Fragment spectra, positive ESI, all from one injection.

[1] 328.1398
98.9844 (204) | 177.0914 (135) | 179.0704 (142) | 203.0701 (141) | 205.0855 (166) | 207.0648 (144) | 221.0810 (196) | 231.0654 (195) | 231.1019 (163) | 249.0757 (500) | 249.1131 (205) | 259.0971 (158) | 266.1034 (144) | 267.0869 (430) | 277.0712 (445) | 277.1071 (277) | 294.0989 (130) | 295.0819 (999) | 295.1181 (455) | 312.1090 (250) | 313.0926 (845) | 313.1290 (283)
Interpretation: Tentative composition C15H22NO7+. Elutes at 154 s.

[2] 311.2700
83.0858 (56) "C6H11+" | 95.0859 (52) "C7H11+" | 97.0651 (50) "C6H9O+" | 100.1124 (629) "C6H14N+" | 107.0858 (47) "C8H11+" | 109.0651 (45) "C7H9O+" | 109.1016 (40) "C8H13+" | 113.0600 (38) "C6H9O2+" | 121.1014 (49) "C9H13+" | 123.0806 (98) "C8H11O+" | 125.0965 (34) "C8H13O+" | 166.1593 (35) "C11H20N+" | 205.1224 (37) | 212.1647 (75) "C12H22NO2+" | 233.1179 (46) | 247.1702 (43) | 265.1427 (35) | 275.1642 (53) | 293.1385 (54) | 293.1746 (55) | 293.2592 (331) "C18H33N2O+" | 311.2696 (999) "C18H35N2O2+ precursor"
Interpretation: Tentative composition C18H35N2O2+. Elutes at 308 s.

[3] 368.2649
59.0494 (95) "C3H7O+" | 74.0965 (183) | 101.0601 (999) "C5H9O2+" | 107.0858 (20) | 117.0911 (25) | 123.0808 (25) | 130.1590 (41) | 137.0605 (20) | 159.1017 (28) | 259.1699 (36) | 273.1482 (22) | 287.1642 (57) | 305.1758 (66) | 315.1595 (50) | 315.1961 (33) | 319.1536 (20) | 333.1327 (24) | 333.1699 (124) | 333.2070 (48) | 351.1432 (32) | 351.1808 (103) | 351.2365 (27)
Interpretation: Likely formula C17H34O7 ([M+NH4]+, ion C17H38NO7+). Elutes at 325 s.

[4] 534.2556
57.0701 (108) "C4H9+" | 69.0335 (999) "C4H5O+" | 72.0809 (36) | 74.0965 (178) | 87.0442 (58) "C4H7O2+" | 89.0599 (178) "C4H9O2+" | 90.0632 (48) | 97.0653 (30) | 121.0649 (56) "C8H9O+" | 130.1590 (111) | 133.0858 (105) "C6H13O3+" | 134.0892 (52) | 155.0703 (479) "C8H11O3+" | 165.0913 (28) | 173.0807 (37) | 241.1066 (78) "C12H17O5+" | 259.1177 (39) | 278.2188 (43) | 279.2227 (38) | 345.1537 (34) | 405.2392 (49) | 517.3642 (103)
Interpretation: [M+NH4]+ of C24H36O12; a weak lead is CC1CC(=O)OC(C)CC(=O)OC(C)CC(=O)OC(C)CC(=O)OC(C)CC(=O)OC(C)CC(=O)O1 or something close to it. Elutes at 430 s.
Chance of each structure for C24H36O12 [M+NH4]+: CC1CC(=O)OC(C)CC(=O)OC(C)CC(=O)OC(C)CC(=O)OC(C)CC(=O)OC(C)CC(=O)O1, p=0.35; none of these, p=0.65

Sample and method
Species named by the depositors: Cyanobacteria
Acquired on: Q Exactive
Preparation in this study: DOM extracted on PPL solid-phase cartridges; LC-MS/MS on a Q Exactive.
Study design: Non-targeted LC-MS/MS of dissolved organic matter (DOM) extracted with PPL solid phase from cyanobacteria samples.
Material: dissolved organic matter PPL extract
Extract: PPL solid phase extraction
Data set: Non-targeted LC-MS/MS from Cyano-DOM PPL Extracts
